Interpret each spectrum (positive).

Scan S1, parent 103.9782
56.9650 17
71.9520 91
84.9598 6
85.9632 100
Likely inorganic or metal-containing ion. Retention 102 s.

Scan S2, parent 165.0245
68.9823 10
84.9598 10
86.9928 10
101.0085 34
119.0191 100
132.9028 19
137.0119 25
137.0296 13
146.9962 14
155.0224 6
Probably not a sample metabolite as such: magnesium adduct ion, MgC3H9O6+. Retention 102 s.

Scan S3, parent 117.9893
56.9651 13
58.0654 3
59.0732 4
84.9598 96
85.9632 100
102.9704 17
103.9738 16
Likely inorganic or metal-containing ion. Retention 103 s.

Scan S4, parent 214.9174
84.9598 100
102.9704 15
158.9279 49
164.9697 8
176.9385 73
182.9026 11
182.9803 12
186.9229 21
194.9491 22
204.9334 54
Likely inorganic or metal-containing ion. Retention 103 s.

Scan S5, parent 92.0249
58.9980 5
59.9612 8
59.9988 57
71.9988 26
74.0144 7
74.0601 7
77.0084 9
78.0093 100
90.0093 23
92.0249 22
Losses from the precursor: CH4O to 59.9988. Formula: undetermined. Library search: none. Retention 104 s.

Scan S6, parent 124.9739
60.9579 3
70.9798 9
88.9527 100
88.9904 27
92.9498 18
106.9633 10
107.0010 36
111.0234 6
Likely inorganic or metal-containing ion. Retention 104 s.

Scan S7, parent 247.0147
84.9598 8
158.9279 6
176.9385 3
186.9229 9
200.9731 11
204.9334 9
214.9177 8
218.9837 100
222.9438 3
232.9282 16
Likely inorganic or metal-containing ion. Retention 105 s.

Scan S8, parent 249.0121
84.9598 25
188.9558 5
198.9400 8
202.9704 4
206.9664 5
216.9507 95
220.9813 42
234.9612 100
Likely inorganic or metal-containing ion. Retention 105 s.

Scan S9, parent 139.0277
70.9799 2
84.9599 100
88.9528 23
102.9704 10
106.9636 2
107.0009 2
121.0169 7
Likely inorganic or metal-containing ion. Retention 106 s.

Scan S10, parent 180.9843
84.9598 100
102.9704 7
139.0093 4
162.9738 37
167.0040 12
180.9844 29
Likely inorganic or metal-containing ion. Retention 107 s.

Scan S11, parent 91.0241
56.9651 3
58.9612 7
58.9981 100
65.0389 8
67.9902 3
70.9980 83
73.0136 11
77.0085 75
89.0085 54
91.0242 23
Losses from the precursor: H2O to 73.0136, CH4O to 58.9981. Formula: undetermined. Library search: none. Retention 108 s.

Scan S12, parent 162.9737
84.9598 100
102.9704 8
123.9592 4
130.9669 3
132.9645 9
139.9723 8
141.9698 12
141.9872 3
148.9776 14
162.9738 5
Likely inorganic or metal-containing ion. Retention 108 s.

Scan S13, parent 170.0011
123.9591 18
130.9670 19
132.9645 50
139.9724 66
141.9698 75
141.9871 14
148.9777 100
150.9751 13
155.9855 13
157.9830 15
Likely inorganic or metal-containing ion. Retention 108 s.

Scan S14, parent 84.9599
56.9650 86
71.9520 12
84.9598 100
Likely inorganic or metal-containing ion. A better scan would help confirm this. Retention 109 s.

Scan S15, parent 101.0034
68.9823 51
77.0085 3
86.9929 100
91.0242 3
Ion formula probably C2H6NaOS+. Another ion of the same compound would help confirm this. Some main peaks are unassigned, so the spectrum may be mixed. Retention 109 s.

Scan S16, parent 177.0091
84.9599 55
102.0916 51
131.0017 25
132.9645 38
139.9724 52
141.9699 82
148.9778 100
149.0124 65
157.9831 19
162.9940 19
Likely inorganic or metal-containing ion. Retention 110 s.

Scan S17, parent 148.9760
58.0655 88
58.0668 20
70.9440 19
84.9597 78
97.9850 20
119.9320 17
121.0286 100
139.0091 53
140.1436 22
Losses from the precursor: CH2O2 + H2O to 84.9597. Formula: undetermined. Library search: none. Retention 111 s.

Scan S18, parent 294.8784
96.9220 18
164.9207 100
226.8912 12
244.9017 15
Likely inorganic or metal-containing ion. Retention 112 s.

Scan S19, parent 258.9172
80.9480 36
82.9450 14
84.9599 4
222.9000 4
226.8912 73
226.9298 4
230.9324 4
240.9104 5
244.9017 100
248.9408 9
Likely inorganic or metal-containing ion. Retention 112 s.

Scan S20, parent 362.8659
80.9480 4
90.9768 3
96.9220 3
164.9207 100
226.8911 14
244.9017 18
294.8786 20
Likely inorganic or metal-containing ion. Retention 112 s.

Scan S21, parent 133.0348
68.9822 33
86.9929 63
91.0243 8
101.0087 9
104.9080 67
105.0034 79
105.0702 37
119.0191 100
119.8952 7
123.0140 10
Probably not a sample metabolite as such: magnesium adduct ion, MgC3H9O4+. Retention 113 s.

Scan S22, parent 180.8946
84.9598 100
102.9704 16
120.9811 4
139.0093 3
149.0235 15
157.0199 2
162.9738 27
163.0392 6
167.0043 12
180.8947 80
Likely inorganic or metal-containing ion. Retention 113 s.

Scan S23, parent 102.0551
56.0498 23 = C3H6N+ (loss of CH2O2)
58.0654 6 = C3H8N+ (loss of CO2)
74.0238 100 = C2H4NO2+ (loss of C2H4)
74.0601 54 = C3H8NO+ (loss of CO)
84.0445 24 = C4H6NO+ (loss of H2O)
85.0286 8 = C4H5O2+ (loss of NH3)
102.0552 53 = C4H8NO2+ (precursor)
[M+H]+ of C4H7NO2, probably Homoserine lactone, NC1CCOC1=O. Retention 114 s.
Structure candidates for C4H7NO2 [M+H]+, most likely first: Homoserine lactone, NC1CCOC1=O: 0.76; none of these: 0.24

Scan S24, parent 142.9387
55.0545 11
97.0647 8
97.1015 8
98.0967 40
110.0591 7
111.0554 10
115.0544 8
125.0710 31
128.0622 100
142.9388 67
Formula: undetermined. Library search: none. Retention 115 s.

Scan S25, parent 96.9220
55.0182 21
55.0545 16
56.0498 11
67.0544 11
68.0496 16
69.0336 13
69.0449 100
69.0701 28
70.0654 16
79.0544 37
Formula: undetermined. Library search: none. Retention 116 s.

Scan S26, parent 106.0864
58.0654 36 = C3H8N+ (loss of CH4O2)
60.0446 3
62.0603 2
70.0653 56 = C4H8N+ (loss of 2 H2O)
71.0493 2
87.0635 2
88.0759 76 = C4H10NO+ (loss of H2O)
89.0837 6
106.0865 100 = C4H12NO2+ (precursor)
[M+H]+ of C4H11NO2, probably Diethanolamine, OCCNCCO. Retention 116 s.
Structure candidates for C4H11NO2 [M+H]+, most likely first: Diethanolamine, OCCNCCO: 0.78; none of these: 0.22

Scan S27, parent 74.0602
56.0498 100 = C3H6N+ (loss of H2O)
57.0450 22
74.0602 78 = C3H8NO+ (precursor)
Ion C3H8NO+, likely [M+H]+ of C3H7NO; structure open. A better scan would help confirm this. Retention 117 s.
Structure candidates for C3H7NO [M+H]+, most likely first: N-Methylacetamide, CNC(C)=O: 0.31; Dimethylformamide, CN(C)C=O: 0.07; Oxazolidine, C1COCN1: 0.04; Acetone oxime, CC(C)=NO: 0.04; Propanamide, CCC(N)=O: 0.04; none of these: 0.50

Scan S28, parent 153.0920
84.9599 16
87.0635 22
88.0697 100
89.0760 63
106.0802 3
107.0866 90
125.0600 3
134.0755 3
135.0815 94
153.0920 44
Losses from the precursor: H2O to 135.0815, CH2O2 to 107.0866, CH2O2 + H2O to 89.0760. Formula: undetermined. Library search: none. Retention 118 s.

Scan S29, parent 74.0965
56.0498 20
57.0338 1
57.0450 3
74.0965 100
Composition C4H12N+; not identified further. A better scan would help confirm this. Retention 119 s.

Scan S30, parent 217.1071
83.0493 6 = C5H7O+
111.0443 24 = C6H7O2+
129.0547 9 = C6H9O3+ (loss of C4H8O2)
155.0705 100 = C8H11O3+ (loss of C2H6O2)
170.9813 6
173.0813 23 = C8H13O4+ (loss of C2H4O)
187.0093 5
188.9919 14
199.0968 6 = C10H15O4+ (loss of H2O)
217.1070 67 = C10H17O5+ (precursor)
Ion C10H17O5+, likely [M+H]+ of C10H16O5; structure open. Retention 119 s.
Structure candidates, most likely first: Lactone G (AA-DEG), O=C1CCCCC(=O)OCCOCCO1 as [M+H]+: 0.21; bis(2-hydroxyethyl) hexanedioate, O=C(CCCCC(=O)OCCO)OCCO as [M+H-H2O]+: 0.06; none of these: 0.73

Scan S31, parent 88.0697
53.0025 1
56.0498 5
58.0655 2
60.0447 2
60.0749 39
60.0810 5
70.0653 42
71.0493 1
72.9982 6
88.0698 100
Losses from the precursor: CO to 60.0749. Formula: undetermined. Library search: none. Retention 120 s.

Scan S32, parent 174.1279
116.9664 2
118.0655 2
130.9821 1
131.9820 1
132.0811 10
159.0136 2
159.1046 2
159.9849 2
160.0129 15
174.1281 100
Ion C12H16N+, likely [M+H]+ of C12H15N; structure open. Retention 120 s.

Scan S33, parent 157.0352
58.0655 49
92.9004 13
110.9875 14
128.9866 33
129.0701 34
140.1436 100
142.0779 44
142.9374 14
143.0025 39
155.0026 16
Ion formula probably C4H13O2S2+. Another ion of the same compound would help confirm this. Retention 120 s.

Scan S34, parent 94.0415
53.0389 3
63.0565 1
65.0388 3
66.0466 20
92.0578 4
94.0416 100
Losses from the precursor: CO to 66.0466. By mass alone: 65.0388 C5H5+, 53.0389 C4H5+. Formula: undetermined. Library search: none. Retention 123 s.

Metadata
Instrument: Q Exactive HF
Setting: river, Luxembourg monitoring
Extract: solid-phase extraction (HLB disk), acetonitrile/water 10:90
Material: river surface water
Method: LC-HRMS Q Exactive HF, positive mode
Data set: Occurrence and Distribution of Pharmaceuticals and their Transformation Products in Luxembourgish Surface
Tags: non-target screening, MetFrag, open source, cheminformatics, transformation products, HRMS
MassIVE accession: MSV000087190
